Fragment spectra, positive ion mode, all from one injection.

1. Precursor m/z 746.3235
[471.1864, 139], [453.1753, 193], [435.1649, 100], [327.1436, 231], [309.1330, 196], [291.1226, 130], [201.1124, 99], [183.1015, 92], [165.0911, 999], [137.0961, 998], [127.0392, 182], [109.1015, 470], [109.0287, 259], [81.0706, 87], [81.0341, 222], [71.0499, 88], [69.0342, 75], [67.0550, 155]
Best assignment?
Candidate ion formulas, none certain: C34H52NO17+ (score 0.76, explains 81%). Top candidate: [M+NH4]+ of C34H48O17. Under C34H52NO17+: main product ions: 471.1864 C22H31O11+, 453.1753 C22H29O10+, 435.1649 C22H27O9+, 327.1436 C16H23O7+, 309.1330 C16H21O6+, 291.1226 C16H19O5+, 201.1124 C10H17O4+, 183.1015 C10H15O3+, 165.0911 C10H13O2+, 137.0961 C9H13O+, 127.0392 C6H7O3+, 109.1015 C8H13+, 109.0287 C6H5O2+, 81.0706 C6H9+, 81.0341 C5H5O+, 71.0499 C4H7O+, 69.0342 C4H5O+, 67.0550 C5H7+. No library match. CE 27.5.

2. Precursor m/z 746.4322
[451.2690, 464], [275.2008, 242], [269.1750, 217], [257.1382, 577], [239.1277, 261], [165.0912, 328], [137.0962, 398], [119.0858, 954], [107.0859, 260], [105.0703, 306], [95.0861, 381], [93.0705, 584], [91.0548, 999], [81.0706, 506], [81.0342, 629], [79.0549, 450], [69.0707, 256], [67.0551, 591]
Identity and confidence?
Fragments with one fitting formula: 165.0912 C10H13O2+, 137.0962 C9H13O+, 119.0858 C9H11+, 107.0859 C8H11+, 105.0703 C8H9+, 95.0861 C7H11+, 93.0705 C7H9+, 91.0548 C7H7+. No formula scored well. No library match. CE 27.5.

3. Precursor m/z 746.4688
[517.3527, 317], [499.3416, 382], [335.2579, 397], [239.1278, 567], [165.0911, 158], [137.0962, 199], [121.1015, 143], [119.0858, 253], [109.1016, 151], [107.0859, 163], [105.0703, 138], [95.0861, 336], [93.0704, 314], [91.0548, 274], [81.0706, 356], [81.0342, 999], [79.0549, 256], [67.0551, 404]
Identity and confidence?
Fragments with one fitting formula: 137.0962 C9H13O+, 121.1015 C9H13+, 119.0858 C9H11+, 109.1016 C8H13+, 107.0859 C8H11+, 105.0703 C8H9+, 95.0861 C7H11+, 93.0704 C7H9+, 91.0548 C7H7+. No formula scored well. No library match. CE 27.5.

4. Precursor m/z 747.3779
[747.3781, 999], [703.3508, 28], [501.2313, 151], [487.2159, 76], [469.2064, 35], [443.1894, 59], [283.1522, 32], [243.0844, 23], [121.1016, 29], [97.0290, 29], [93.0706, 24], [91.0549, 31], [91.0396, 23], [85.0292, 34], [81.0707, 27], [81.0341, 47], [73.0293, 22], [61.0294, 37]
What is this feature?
C34H60NaO16+; most likely C34H60O16 as [M+Na]+. No structure assigned. (p = 0.77). CE 27.5.
Annotated peaks: 61.0294 = C2H5O2+; 73.0293 = C3H5O2+; 81.0341 = C5H5O+; 81.0707 = C6H9+; 85.0292 = C4H5O2+; 91.0396 = C3H7O3+; 91.0549 = C7H7+; 93.0706 = C7H9+; 97.0290 = C5H5O2+; 121.1016 = C9H13+; 243.0844 = C9H16NaO6+; 283.1522 = C13H24NaO5+; 443.1894 = C19H32NaO10+; 501.2313 = C22H38NaO11+; 703.3508 = C32H56NaO15+ (loss of C2H4O); 747.3781 = C34H60NaO16+ precursor

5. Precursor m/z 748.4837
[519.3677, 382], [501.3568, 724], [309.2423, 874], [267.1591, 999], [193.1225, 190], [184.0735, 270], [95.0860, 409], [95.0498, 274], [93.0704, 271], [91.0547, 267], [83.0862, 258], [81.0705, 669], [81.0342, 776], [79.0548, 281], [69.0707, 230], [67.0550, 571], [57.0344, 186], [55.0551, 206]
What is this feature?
Fragments with one fitting formula: 95.0860 C7H11+, 93.0704 C7H9+, 91.0547 C7H7+, 79.0548 C6H7+. No formula scored well. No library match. CE 27.5.

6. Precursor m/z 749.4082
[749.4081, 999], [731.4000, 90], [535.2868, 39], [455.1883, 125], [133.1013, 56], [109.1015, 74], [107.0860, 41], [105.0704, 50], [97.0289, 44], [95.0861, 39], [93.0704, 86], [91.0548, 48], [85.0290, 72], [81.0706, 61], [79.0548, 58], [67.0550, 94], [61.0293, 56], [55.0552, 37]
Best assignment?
C38H62NaO13+; most likely C38H62O13 as [M+Na]+. No structure assigned. (p = 0.76). CE 27.5.
Annotated peaks: 55.0552 = C4H7+; 61.0293 = C2H5O2+; 67.0550 = C5H7+; 79.0548 = C6H7+; 81.0706 = C6H9+; 85.0290 = C4H5O2+; 91.0548 = C7H7+; 93.0704 = C7H9+; 95.0861 = C7H11+; 97.0289 = C5H5O2+; 105.0704 = C8H9+; 107.0860 = C8H11+; 109.1015 = C8H13+; 133.1013 = C10H13+; 455.1883 = C20H32NaO10+; 535.2868 = C27H44NaO9+; 731.4000 = C38H60NaO12+ (loss of H2O); 749.4081 = C38H62NaO13+ precursor

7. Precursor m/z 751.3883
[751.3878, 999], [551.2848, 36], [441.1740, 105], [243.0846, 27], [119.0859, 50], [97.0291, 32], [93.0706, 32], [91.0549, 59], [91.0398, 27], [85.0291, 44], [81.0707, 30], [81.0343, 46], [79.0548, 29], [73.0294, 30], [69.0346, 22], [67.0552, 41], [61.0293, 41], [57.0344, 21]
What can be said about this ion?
Fragments with one fitting formula: 119.0859 C9H11+, 79.0548 C6H7+. No formula scored well. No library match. CE 27.5.

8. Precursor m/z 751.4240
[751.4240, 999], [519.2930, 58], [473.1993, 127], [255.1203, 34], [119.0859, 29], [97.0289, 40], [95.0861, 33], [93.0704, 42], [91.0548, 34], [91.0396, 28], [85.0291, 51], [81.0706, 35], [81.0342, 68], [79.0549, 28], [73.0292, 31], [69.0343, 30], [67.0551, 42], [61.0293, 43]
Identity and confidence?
C38H64NaO13+; most likely C38H64O13 as [M+Na]+. No structure assigned. (p = 0.79). CE 27.5.
Annotated peaks: 61.0293 = C2H5O2+; 67.0551 = C5H7+; 69.0343 = C4H5O+; 73.0292 = C3H5O2+; 79.0549 = C6H7+; 81.0342 = C5H5O+; 81.0706 = C6H9+; 85.0291 = C4H5O2+; 91.0396 = C3H7O3+; 91.0548 = C7H7+; 93.0704 = C7H9+; 95.0861 = C7H11+; 97.0289 = C5H5O2+; 119.0859 = C9H11+; 255.1203 = C11H20NaO5+; 473.1993 = C20H34NaO11+; 519.2930 = C27H44NaO8+; 751.4240 = C38H64NaO13+ precursor

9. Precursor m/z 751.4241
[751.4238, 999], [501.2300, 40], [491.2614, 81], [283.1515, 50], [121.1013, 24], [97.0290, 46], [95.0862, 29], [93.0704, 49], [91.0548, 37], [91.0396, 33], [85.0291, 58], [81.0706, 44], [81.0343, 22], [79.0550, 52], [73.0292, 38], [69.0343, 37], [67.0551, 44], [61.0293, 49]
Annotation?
Fragments with one fitting formula: 121.1013 C9H13+, 97.0290 C5H5O2+, 95.0862 C7H11+, 93.0704 C7H9+, 91.0548 C7H7+, 91.0396 C3H7O3+. No formula scored well. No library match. CE 27.5.

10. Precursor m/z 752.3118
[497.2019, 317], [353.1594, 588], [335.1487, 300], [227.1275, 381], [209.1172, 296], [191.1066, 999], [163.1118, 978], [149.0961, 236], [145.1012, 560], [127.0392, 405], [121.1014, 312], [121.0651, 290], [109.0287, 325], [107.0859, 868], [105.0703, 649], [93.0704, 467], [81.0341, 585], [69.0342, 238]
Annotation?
Best ion formula, uncertain: C36H50NO16+. (p = 0.74). CE 27.5.
Annotated peaks: 69.0342 = C4H5O+; 81.0341 = C5H5O+; 93.0704 = C7H9+; 105.0703 = C8H9+; 107.0859 = C8H11+; 109.0287 = C6H5O2+; 121.0651 = C8H9O+; 121.1014 = C9H13+; 127.0392 = C6H7O3+; 145.1012 = C11H13+; 149.0961 = C10H13O+; 163.1118 = C11H15O+; 191.1066 = C12H15O2+; 209.1172 = C12H17O3+; 227.1275 = C12H19O4+; 335.1487 = C18H23O6+; 353.1594 = C18H25O7+; 497.2019 = C24H33O11+

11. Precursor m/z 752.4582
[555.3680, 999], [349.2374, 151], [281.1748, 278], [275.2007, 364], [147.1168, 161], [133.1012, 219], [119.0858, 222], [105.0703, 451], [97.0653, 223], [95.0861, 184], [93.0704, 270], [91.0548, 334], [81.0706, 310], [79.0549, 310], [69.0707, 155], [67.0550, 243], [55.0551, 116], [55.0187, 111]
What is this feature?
Best ion formula, uncertain: C40H66NO12+. (p = 0.58). CE 27.5.
Annotated peaks: 55.0187 = C3H3O+; 55.0551 = C4H7+; 67.0550 = C5H7+; 69.0707 = C5H9+; 79.0549 = C6H7+; 81.0706 = C6H9+; 91.0548 = C7H7+; 93.0704 = C7H9+; 95.0861 = C7H11+; 97.0653 = C6H9O+; 105.0703 = C8H9+; 119.0858 = C9H11+; 133.1012 = C10H13+; 147.1168 = C11H15+; 275.2007 = C18H27O2+; 281.1748 = C16H25O4+; 349.2374 = C21H33O4+; 555.3680 = C34H51O6+ (loss of C6H15NO6)

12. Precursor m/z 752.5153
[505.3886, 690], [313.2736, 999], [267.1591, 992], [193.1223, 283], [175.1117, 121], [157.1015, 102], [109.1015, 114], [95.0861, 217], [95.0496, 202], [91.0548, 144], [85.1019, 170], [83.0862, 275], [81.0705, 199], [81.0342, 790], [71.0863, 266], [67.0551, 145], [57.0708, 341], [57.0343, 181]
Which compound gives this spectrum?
Fragments with one fitting formula: 157.1015 C12H13+, 109.1015 C8H13+, 95.0861 C7H11+, 95.0496 C6H7O+, 91.0548 C7H7+, 81.0705 C6H9+. No formula scored well. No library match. CE 27.5.

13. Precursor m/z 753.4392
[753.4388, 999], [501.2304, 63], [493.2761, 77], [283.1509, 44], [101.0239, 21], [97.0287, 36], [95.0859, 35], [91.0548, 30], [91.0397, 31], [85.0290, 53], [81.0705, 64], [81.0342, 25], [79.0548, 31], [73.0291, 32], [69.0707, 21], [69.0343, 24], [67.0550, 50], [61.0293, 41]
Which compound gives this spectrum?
Fragments with one fitting formula: 101.0239 C4H5O3+, 97.0287 C5H5O2+, 95.0859 C7H11+, 91.0548 C7H7+, 85.0290 C4H5O2+, 79.0548 C6H7+. No formula scored well. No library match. CE 27.5.

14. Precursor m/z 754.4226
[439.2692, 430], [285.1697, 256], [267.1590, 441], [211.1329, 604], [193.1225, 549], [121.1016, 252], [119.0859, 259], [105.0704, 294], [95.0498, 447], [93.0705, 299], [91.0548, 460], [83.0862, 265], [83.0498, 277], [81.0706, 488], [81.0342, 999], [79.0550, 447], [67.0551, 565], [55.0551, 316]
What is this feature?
Fragments with one fitting formula: 121.1016 C9H13+, 119.0859 C9H11+, 105.0704 C8H9+, 93.0705 C7H9+, 91.0548 C7H7+. No formula scored well. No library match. CE 27.5.

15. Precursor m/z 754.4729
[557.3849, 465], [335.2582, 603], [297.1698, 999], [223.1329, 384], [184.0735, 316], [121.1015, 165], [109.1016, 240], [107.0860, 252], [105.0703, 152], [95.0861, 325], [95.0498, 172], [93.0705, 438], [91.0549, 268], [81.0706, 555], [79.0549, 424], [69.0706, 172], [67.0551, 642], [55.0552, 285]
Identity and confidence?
Fragments with one fitting formula: 121.1015 C9H13+, 109.1016 C8H13+, 107.0860 C8H11+, 105.0703 C8H9+, 95.0861 C7H11+, 95.0498 C6H7O+, 93.0705 C7H9+. No formula scored well. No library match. CE 27.5.

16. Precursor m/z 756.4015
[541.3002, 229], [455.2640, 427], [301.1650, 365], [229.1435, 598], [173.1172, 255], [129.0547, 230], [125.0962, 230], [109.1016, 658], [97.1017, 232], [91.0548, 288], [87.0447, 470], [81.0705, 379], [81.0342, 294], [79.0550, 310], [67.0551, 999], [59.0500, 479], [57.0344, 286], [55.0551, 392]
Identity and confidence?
Fragments with one fitting formula: 173.1172 C9H17O3+, 129.0547 C6H9O3+, 125.0962 C8H13O+, 109.1016 C8H13+, 97.1017 C7H13+, 91.0548 C7H7+. No formula scored well. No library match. CE 27.5.

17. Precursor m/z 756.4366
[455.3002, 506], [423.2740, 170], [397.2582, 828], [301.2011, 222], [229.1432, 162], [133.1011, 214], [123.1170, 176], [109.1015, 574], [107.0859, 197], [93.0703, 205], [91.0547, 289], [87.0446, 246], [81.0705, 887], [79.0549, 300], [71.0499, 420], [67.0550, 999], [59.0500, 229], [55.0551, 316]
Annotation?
Fragments with one fitting formula: 133.1011 C10H13+, 123.1170 C9H15+, 109.1015 C8H13+, 107.0859 C8H11+, 93.0703 C7H9+, 91.0547 C7H7+, 87.0446 C4H7O2+. No formula scored well. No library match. CE 27.5.

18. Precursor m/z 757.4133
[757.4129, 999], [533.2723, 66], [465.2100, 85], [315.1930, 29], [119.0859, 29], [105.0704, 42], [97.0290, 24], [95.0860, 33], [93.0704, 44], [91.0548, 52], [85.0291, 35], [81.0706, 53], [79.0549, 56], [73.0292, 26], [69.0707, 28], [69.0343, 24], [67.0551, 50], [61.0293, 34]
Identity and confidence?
Fragments with one fitting formula: 119.0859 C9H11+, 105.0704 C8H9+, 97.0290 C5H5O2+, 95.0860 C7H11+, 93.0704 C7H9+, 91.0548 C7H7+. No formula scored well. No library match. CE 27.5.

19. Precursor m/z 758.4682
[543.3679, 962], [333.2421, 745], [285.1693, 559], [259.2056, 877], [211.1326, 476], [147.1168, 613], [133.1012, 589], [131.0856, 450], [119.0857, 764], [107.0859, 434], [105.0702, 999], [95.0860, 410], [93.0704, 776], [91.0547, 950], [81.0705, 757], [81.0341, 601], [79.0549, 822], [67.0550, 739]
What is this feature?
C39H68NO13+; most likely C39H64O13 as [M+NH4]+. No structure assigned. (p = 0.81). CE 27.5.
Annotated peaks: 67.0550 = C5H7+; 79.0549 = C6H7+; 81.0341 = C5H5O+; 81.0705 = C6H9+; 91.0547 = C7H7+; 93.0704 = C7H9+; 95.0860 = C7H11+; 105.0702 = C8H9+; 107.0859 = C8H11+; 119.0857 = C9H11+; 131.0856 = C10H11+; 133.1012 = C10H13+; 147.1168 = C11H15+; 211.1326 = C12H19O3+; 259.2056 = C18H27O+; 285.1693 = C15H25O5+; 333.2421 = C21H33O3+

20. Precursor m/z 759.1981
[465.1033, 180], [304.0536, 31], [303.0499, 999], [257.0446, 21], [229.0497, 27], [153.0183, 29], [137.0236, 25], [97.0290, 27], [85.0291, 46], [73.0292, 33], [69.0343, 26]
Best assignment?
Tentatively O=c1c(OC2OC(CO)C(O)C(O)C2OC2OCC(O)C(O)C2O)c(-c2ccc(O)c(O)c2)oc2cc(OC3OC(CO)C(O)C(O)C3O)cc(O)c12 or a related isomer (C32H38O21, [M+H]+). Class: Flavonoids. (p = 0.53). CE 27.5.
Annotated peaks: 85.0291 = C4H5O2+; 303.0499 = C15H11O7+; 465.1033 = C21H21O12+
Structure candidates for C32H38O21 [M+H]+, most likely first: O=c1c(OC2OC(CO)C(O)C(O)C2OC2OCC(O)C(OC3OC(CO)C(O)C(O)C3O)C2O)c(-c2ccc(O)c(O)c2)oc2cc(O)cc(O)c12: 0.07; O=c1c(OC2OC(CO)C(O)C(O)C2OC2OCC(O)C(O)C2O)c(-c2ccc(O)c(O)c2)oc2cc(OC3OC(CO)C(O)C(O)C3O)cc(O)c12: 0.04; other: 0.89

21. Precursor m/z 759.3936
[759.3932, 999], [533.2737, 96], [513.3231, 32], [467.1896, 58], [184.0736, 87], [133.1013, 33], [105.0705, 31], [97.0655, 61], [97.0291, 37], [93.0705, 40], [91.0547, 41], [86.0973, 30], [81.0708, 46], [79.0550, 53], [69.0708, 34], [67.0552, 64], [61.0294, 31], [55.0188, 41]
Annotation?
Fragments with one fitting formula: 133.1013 C10H13+, 105.0705 C8H9+, 91.0547 C7H7+. No formula scored well. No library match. CE 27.5.

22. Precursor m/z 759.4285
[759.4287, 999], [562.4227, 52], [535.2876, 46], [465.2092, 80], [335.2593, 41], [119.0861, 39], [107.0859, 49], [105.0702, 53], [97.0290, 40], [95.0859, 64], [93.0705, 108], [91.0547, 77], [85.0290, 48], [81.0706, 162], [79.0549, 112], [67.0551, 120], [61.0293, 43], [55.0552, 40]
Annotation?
Fragments with one fitting formula: 119.0861 C9H11+, 107.0859 C8H11+, 105.0702 C8H9+, 97.0290 C5H5O2+, 95.0859 C7H11+, 93.0705 C7H9+, 91.0547 C7H7+, 85.0290 C4H5O2+. No formula scored well. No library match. CE 27.5.

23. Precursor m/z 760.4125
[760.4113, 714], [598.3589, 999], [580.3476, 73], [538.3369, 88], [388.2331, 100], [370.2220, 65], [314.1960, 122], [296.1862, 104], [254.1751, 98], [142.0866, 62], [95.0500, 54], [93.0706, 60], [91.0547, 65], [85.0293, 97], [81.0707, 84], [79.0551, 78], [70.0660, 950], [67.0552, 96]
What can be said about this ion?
Losses from the precursor: C6H10O5 to 598.3589. Fragments with one fitting formula: 142.0866 C7H12NO2+, 91.0547 C7H7+. No formula scored well. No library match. CE 27.5.

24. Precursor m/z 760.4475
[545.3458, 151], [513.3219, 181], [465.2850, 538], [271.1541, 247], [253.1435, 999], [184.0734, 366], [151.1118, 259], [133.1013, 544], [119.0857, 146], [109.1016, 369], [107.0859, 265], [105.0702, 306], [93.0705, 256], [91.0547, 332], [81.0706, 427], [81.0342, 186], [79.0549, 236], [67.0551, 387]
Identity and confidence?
Fragments with one fitting formula: 151.1118 C10H15O+, 133.1013 C10H13+, 119.0857 C9H11+, 109.1016 C8H13+, 107.0859 C8H11+, 105.0702 C8H9+, 93.0705 C7H9+, 91.0547 C7H7+. No formula scored well. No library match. CE 27.5.

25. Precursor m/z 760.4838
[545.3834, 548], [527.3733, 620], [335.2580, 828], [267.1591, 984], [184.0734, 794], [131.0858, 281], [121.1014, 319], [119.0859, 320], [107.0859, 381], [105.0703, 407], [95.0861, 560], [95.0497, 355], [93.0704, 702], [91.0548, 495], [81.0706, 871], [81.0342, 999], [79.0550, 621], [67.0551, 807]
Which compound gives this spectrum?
Fragments with one fitting formula: 131.0858 C10H11+, 121.1014 C9H13+, 119.0859 C9H11+, 107.0859 C8H11+, 105.0703 C8H9+, 95.0861 C7H11+, 95.0497 C6H7O+, 93.0704 C7H9+, 91.0548 C7H7+. No formula scored well. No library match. CE 27.5.

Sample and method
Study organism: Bergenia purpurascens
Mass spectrometer: Q Exactive
Dataset: Reference metabolome of Bergenia purpurascens, several tissues, redundant spectra removed
